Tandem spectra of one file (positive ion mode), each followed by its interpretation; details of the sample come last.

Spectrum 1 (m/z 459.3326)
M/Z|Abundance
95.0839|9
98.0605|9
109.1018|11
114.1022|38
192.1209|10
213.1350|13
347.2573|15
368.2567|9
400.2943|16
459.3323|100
Ion formula probably C26H43N4O3+. A better scan would help confirm this. Observed at 8.3 min.
Fragment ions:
  459.3323 C26H43N4O3+ precursor
  400.2943 C24H38N3O2+ loss of C2H5NO
  347.2573 C22H35O3+ loss of C4H8N4
  213.1350 C9H17N4O2+
  114.1022 C5H12N3+
  109.1018 C8H13+
  98.0605 C5H8NO+

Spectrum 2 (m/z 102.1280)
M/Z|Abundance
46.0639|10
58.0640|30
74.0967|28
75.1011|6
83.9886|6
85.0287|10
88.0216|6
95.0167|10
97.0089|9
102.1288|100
The ion is C6H16N+. A better scan would help confirm this. Observed at 8.3 min.

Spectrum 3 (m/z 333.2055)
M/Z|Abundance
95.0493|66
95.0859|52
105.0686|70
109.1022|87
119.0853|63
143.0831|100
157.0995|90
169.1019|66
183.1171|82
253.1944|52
C20H29O4+; most likely C20H28O4 as [M+H]+. No structure assigned. Observed at 8.5 min.

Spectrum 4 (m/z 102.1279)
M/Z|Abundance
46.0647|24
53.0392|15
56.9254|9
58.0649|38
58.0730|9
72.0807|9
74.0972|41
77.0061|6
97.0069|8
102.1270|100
C6H16N+; most likely C6H15N as [M+H]+. No structure assigned. Class: Organonitrogen compounds. Observed at 8.4 min.
Fragment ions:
  102.1270 C6H16N+ precursor
  74.0972 C4H12N+ loss of C2H4
  72.0807 C4H10N+ loss of C2H6
  58.0649 C3H8N+ loss of C3H8
  46.0647 C2H8N+ loss of C4H8
Structure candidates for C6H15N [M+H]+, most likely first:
  0.45 Triethylamine, CCN(CC)CC
  0.55 other

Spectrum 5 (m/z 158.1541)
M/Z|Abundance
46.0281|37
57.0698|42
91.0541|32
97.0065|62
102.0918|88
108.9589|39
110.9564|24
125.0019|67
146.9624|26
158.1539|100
Ion formula probably C9H20NO+. Much of the strong signal is not assigned to this ion. Observed at 8.2 min.

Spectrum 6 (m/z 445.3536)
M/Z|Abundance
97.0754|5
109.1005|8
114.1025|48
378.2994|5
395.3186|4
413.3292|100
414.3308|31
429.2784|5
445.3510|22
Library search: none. No confident formula. Mass differences fit CH4O to 413.3292. Low-mass fragments fit 114.1025 C5H12N3+, 109.1005 C8H13+, 97.0754 C5H9N2+. Observed at 8.3 min.

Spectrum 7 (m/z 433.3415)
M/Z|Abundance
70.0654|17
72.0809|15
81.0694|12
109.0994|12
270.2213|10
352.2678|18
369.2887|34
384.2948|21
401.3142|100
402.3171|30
Ion formula probably C26H45N2O3+. Observed at 8.4 min.
Fragment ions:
  401.3142 C25H41N2O2+ loss of CH4O
  369.2887 C24H37N2O+ loss of C2H8O2
  270.2213 C19H28N+ loss of C7H17NO3
  81.0694 C6H9+
  72.0809 C4H10N+
  70.0654 C4H8N+
Structure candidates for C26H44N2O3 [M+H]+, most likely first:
  0.10 CC(C1C(O)CC2(C)C3CCC4C(C)(CO)C(N)CCC45CC35C(=O)CC12C)N(C)C
  0.90 other

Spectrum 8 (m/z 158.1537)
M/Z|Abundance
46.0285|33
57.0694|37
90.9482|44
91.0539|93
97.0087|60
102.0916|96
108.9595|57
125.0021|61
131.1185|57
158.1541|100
Ion formula probably C9H20NO+. Much of the strong signal is not assigned to this ion. Observed at 8.1 min.

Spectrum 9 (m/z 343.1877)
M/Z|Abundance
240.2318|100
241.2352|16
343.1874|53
Ion formula probably C19H28NaO4+. Much of the strong signal is not assigned to this ion. Observed at 8.3 min.

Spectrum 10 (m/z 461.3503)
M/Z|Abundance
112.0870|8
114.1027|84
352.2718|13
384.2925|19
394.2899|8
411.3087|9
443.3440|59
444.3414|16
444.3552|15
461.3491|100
Ion formula probably C26H45N4O3+. A better scan would help confirm this. Observed at 8.5 min.

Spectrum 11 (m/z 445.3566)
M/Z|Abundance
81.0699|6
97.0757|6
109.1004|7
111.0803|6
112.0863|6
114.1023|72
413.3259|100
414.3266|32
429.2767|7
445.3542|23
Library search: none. No confident formula. Low-mass fragments fit 114.1023 C5H12N3+, 112.0863 C5H10N3+, 109.1004 C8H13+, 97.0757 C5H9N2+, 81.0699 C6H9+. Observed at 8.3 min.

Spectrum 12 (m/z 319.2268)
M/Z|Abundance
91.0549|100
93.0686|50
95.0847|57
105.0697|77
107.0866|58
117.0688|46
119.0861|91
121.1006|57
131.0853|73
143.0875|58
The ion is C20H31O3+. A better scan would help confirm this. Observed at 8.5 min.

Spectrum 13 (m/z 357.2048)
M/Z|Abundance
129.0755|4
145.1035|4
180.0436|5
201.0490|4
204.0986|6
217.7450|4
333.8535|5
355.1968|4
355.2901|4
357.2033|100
Ion formula probably C20H30NaO4+. A better scan would help confirm this. Observed at 8.4 min.

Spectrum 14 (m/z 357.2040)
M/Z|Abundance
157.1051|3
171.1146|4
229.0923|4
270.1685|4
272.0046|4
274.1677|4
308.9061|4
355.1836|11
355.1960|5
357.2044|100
Ion formula probably C20H30NaO4+. A better scan would help confirm this. Observed at 8.4 min.

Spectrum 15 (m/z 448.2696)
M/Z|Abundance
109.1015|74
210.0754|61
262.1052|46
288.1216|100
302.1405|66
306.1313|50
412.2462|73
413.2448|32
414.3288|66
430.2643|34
Ion formula probably C25H38NO6+. Observed at 8.4 min.

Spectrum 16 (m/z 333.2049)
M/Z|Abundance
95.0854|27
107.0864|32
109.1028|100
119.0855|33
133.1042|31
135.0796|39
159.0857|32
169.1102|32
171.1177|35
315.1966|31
C20H29O4+; most likely C20H28O4 as [M+H]+. No structure assigned. Much of the strong signal is not assigned to this ion. Observed at 8.2 min.

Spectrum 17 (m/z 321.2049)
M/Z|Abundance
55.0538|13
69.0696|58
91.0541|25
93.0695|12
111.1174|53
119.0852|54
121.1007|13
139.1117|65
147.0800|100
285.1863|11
C19H29O4+; most likely C19H28O4 as [M+H]+. No structure assigned. Observed at 8.3 min.
Fragment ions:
  285.1863 C19H25O2+ loss of 2 H2O
  147.0800 C10H11O+ loss of C9H18O3
  139.1117 C9H15O+ loss of C10H14O3
  121.1007 C9H13+
  119.0852 C9H11+
  111.1174 C8H15+
  93.0695 C7H9+
  91.0541 C7H7+
  69.0696 C5H9+
  55.0538 C4H7+

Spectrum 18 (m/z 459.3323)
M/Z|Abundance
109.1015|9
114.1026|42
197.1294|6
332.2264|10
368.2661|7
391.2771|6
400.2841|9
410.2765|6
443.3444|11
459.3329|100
Ion formula probably C26H43N4O3+. Observed at 8.2 min.
Fragment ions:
  459.3329 C26H43N4O3+ precursor
  400.2841 C25H38NO3+ loss of CH5N3
  332.2264 C23H28N2+•
  197.1294 C10H17N2O2+
  114.1026 C5H12N3+
  109.1015 C8H13+

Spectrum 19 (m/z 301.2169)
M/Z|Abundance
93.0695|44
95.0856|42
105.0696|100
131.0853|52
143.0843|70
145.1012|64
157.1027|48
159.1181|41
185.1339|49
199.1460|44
The ion is C20H29O2+. A better scan would help confirm this. Observed at 8.6 min.

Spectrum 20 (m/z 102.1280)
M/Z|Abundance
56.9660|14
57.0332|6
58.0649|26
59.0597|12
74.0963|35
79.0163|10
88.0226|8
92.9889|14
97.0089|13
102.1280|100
[M+H]+ of C6H15N; best candidate, uncertain: Triethylamine, CCN(CC)CC. Observed at 8.4 min.

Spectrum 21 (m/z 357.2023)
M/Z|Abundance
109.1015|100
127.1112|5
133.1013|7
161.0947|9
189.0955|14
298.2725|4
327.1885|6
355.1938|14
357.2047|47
Ion formula probably C20H30NaO4+. A better scan would help confirm this. Observed at 8.5 min.
Fragment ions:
  357.2047 C20H30NaO4+ precursor
  161.0947 C9H14NaO+ loss of C11H16O3
  133.1013 C10H13+
  127.1112 C8H15O+
  109.1015 C8H13+

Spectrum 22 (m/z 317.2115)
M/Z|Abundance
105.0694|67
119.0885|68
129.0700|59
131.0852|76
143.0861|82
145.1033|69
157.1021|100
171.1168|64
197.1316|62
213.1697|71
C20H29O3+; most likely C20H28O3 as [M+H]+. No structure assigned. Observed at 8.2 min.
Fragment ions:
  197.1316 C15H17+ loss of C5H12O3
  171.1168 C13H15+ loss of C7H14O3
  157.1021 C12H13+ loss of C8H16O3
  143.0861 C11H11+ loss of C9H18O3
  131.0852 C10H11+ loss of C10H18O3
  129.0700 C10H9+ loss of C10H20O3
  105.0694 C8H9+

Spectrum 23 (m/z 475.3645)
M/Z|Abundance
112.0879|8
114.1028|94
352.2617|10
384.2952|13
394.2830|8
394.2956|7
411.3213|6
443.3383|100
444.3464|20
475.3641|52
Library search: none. No confident formula. Mass differences fit CH4O to 443.3383. Observed at 8.5 min.

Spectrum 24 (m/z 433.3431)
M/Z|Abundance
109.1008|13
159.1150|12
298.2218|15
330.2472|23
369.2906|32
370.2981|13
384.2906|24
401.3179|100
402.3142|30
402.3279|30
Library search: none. Ranked ion formulas (unconfirmed): C24H50O4P+ 0.47; C26H45N2O3+ 0.12. Mass differences fit CH4O to 401.3179. Low-mass fragments fit 109.1008 C8H13+. Observed at 8.4 min.

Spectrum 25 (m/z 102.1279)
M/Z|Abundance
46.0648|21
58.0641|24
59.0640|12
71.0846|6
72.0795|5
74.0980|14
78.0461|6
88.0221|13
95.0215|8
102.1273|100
The ion is C6H16N+. A better scan would help confirm this. Observed at 8.3 min.

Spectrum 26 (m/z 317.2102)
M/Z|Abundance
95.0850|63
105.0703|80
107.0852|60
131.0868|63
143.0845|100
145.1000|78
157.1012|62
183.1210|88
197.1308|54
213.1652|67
The ion is C20H29O3+. Observed at 8.2 min.

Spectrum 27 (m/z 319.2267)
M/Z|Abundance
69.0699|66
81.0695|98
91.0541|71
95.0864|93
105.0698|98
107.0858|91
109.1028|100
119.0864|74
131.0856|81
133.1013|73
The ion is C20H31O3+. Observed at 8.5 min.
Fragment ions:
  133.1013 C10H13+ loss of C10H18O3
  131.0856 C10H11+ loss of C10H20O3
  119.0864 C9H11+
  107.0858 C8H11+
  105.0698 C8H9+
  95.0864 C7H11+
  91.0541 C7H7+
  81.0695 C6H9+
  69.0699 C5H9+

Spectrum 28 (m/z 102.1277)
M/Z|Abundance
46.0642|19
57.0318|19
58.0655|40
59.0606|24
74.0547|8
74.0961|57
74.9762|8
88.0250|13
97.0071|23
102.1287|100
[M+H]+ of C6H15N; best candidate, uncertain: Triethylamine, CCN(CC)CC. Observed at 8.5 min.

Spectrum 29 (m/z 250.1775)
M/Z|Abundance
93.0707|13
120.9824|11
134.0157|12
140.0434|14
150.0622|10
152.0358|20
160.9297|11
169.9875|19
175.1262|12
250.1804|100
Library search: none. No confident formula. Observed at 8.2 min.

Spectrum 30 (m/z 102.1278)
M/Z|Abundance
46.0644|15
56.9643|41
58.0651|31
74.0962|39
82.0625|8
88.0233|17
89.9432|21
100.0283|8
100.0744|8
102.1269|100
The ion is C6H16N+. Observed at 8.1 min.

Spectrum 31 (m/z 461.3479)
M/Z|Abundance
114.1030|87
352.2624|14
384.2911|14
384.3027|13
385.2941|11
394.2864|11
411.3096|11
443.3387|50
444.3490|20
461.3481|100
Ion formula probably C26H45N4O3+. Observed at 8.5 min.
Fragment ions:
  443.3387 C26H43N4O2+ loss of H2O
  411.3096 C25H39N4O+ loss of CH6O2
  394.2864 C25H36N3O+ loss of CH9NO2
  385.2941 C23H37N4O+ loss of C3H8O2
  384.2911 C25H38NO2+ loss of CH7N3O
  352.2624 C24H34NO+ loss of C2H11N3O2
  114.1030 C5H12N3+

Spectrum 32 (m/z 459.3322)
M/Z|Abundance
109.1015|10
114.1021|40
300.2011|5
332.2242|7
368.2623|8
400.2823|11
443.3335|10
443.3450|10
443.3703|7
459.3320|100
Ion formula probably C26H43N4O3+. Observed at 8.2 min.
Fragment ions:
  459.3320 C26H43N4O3+ precursor
  332.2242 C23H28N2+•
  114.1021 C5H12N3+
  109.1015 C8H13+

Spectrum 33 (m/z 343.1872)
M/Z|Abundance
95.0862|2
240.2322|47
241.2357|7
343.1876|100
Ion formula probably C19H28NaO4+. Observed at 8.3 min.

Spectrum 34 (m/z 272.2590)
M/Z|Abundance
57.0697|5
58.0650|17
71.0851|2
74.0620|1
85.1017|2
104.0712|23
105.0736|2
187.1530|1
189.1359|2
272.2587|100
[M+H]+ of C16H33NO2; probably 2-(Dodecyldimethylammonio)acetate, CCCCCCCCCCCC[N+](C)(C)CC(=O)[O-] or a near isomer. Class: Carboxylic acids and derivatives. Observed at 8.6 min.
Fragment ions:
  272.2587 C16H34NO2+ precursor
  104.0712 C4H10NO2+ loss of C12H24
  85.1017 C6H13+ loss of C10H21NO2
  71.0851 C5H11+
  58.0650 C3H8N+
  57.0697 C4H9+
Structure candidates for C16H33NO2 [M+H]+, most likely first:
  0.79 2-(Dodecyldimethylammonio)acetate, CCCCCCCCCCCC[N+](C)(C)CC(=O)[O-]
  0.21 other

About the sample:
Species: Dictyotales
Acquired on: UHPLC-ESI-MS qTof
Preparation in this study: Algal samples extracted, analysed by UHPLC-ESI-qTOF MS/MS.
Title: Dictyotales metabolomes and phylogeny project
Tags: Dictyotales, Biogeography, Chemotaxonomy, Phylogeny
